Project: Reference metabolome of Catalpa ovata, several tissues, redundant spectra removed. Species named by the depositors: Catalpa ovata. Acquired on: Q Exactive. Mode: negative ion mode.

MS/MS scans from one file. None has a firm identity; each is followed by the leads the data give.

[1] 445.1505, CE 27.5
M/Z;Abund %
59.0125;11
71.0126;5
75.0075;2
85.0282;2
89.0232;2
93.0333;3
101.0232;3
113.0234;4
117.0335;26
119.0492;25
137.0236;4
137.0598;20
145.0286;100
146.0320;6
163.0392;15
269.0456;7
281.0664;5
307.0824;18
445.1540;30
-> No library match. No formula scored well.

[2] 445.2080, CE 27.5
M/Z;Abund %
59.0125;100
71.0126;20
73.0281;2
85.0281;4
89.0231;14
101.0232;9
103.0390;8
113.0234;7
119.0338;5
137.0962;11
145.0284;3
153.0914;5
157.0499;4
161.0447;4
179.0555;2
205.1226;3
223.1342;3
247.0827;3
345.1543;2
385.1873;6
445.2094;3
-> Best ion formula, uncertain: C21H33O10-. This spectrum alone may not be enough to confirm it.

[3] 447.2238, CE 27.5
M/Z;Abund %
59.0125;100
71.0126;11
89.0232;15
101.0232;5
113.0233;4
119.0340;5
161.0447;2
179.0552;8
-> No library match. Ranked ion formulas (unconfirmed): C22H31N4O6- 0.14.

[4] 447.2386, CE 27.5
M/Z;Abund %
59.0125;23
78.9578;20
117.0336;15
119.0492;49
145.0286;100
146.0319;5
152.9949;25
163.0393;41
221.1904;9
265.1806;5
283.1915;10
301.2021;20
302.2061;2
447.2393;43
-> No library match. No formula scored well.

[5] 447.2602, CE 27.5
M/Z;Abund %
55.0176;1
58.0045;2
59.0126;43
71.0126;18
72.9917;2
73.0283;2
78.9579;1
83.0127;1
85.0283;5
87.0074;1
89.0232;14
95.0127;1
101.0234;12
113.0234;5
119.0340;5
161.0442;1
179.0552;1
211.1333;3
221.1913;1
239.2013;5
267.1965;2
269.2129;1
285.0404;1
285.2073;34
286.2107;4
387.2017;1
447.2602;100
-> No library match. Ranked ion formulas (unconfirmed): C23H35N4O5- 0.09. Precursor loses C6H10O5 to 285.2073.

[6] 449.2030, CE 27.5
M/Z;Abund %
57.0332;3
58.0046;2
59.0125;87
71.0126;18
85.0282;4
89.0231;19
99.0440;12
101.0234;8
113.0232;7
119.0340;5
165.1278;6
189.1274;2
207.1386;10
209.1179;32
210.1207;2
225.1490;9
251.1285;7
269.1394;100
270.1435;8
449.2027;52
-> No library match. Ranked ion formulas (unconfirmed): C21H29N4O7- 0.09. Precursor loses C6H12O6 to 269.1394.

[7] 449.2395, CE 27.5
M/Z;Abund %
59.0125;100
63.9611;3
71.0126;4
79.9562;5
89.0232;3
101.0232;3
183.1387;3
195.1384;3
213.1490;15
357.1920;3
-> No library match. Ranked ion formulas (unconfirmed): C22H33N4O6- 0.12.

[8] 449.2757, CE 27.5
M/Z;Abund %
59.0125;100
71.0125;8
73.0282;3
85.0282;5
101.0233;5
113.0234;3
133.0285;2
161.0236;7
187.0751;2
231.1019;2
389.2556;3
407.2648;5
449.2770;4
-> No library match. Ranked ion formulas (unconfirmed): C23H37N4O5- 0.26.

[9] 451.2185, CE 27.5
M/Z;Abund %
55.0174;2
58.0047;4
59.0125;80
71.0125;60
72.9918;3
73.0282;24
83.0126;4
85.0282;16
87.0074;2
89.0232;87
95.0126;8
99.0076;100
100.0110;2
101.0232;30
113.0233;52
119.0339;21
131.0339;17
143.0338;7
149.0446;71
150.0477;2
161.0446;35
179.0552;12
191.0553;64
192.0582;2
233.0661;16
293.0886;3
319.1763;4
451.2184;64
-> Likely formula C20H36O11 ([M-H]-, ion C20H35O11-).

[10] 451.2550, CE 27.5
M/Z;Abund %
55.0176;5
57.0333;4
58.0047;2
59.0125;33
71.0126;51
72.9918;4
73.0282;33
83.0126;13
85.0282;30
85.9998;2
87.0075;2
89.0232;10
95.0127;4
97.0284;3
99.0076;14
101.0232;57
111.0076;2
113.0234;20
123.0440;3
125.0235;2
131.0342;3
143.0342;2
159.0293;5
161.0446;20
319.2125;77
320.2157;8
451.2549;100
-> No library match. Ranked ion formulas (unconfirmed): C22H35N4O6- 0.08. Precursor loses C5H8O4 to 319.2125.

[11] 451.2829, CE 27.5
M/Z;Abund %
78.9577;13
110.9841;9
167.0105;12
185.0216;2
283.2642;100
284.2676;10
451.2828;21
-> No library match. Ranked ion formulas (unconfirmed): C22H44O7P- 0.33.

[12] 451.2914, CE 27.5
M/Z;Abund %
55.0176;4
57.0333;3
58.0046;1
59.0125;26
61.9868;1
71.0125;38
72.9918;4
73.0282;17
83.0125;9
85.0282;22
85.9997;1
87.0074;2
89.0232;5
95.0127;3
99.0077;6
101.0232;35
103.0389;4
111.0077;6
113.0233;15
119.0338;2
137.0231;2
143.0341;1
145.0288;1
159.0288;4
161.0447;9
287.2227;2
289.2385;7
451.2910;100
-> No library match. Ranked ion formulas (unconfirmed): C23H39N4O5- 0.15. Precursor loses C6H10O5 to 289.2385.

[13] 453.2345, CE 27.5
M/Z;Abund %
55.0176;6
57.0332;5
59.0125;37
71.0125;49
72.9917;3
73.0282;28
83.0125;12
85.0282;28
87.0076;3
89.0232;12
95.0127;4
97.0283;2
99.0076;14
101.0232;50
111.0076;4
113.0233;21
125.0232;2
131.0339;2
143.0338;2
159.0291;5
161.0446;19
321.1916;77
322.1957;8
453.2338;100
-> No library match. Ranked ion formulas (unconfirmed): C21H33N4O7- 0.16.

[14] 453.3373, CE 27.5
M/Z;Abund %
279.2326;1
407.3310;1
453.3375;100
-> Composition C30H45O3-; not identified further. (p = 1.00).
Assigned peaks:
  453.3375 = precursor
  407.3310 = C29H43O-
  279.2326 = C18H31O2-

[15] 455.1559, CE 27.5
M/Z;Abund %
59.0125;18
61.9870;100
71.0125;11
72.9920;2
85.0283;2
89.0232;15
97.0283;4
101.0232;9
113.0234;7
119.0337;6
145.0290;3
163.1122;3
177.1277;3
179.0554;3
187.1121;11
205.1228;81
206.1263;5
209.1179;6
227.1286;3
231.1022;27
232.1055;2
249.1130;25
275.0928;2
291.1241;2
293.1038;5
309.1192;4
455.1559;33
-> Best ion formula, uncertain: C21H27O11-. (p = 0.74).
Assigned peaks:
  455.1559 = precursor
  293.1038 = C15H17O6-
  249.1130 = C14H17O4-
  231.1022 = C14H15O3-
  209.1179 = C12H17O3-
  205.1228 = C13H17O2-
  187.1121 = C13H15O-

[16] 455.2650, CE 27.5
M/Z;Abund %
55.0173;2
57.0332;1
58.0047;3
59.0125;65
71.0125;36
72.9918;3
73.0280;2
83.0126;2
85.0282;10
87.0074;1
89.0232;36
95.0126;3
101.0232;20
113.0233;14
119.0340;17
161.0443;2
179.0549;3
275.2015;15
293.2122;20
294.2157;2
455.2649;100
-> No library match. No formula scored well. Precursor loses C6H10O5 to 293.2122, C6H12O6 to 275.2015.

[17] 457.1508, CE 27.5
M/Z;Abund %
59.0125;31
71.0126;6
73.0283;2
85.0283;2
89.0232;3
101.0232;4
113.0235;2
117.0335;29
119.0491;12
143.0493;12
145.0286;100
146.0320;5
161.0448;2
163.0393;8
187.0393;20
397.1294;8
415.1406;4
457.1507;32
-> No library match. Ranked ion formulas (unconfirmed): C25H21N4O5- 0.26.

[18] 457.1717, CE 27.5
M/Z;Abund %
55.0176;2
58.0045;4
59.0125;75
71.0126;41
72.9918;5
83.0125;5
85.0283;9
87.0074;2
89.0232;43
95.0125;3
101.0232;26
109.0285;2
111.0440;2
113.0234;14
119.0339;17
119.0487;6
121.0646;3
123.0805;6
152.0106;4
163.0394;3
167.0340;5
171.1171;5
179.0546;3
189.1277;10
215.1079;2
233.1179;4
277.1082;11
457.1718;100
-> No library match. Ranked ion formulas (unconfirmed): C22H25N4O7- 0.09. Precursor loses C6H12O6 to 277.1082.

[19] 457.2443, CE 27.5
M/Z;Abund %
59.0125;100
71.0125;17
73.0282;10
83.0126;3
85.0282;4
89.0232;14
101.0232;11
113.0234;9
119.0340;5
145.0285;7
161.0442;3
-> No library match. Ranked ion formulas (unconfirmed): C24H33N4O5- 0.09.
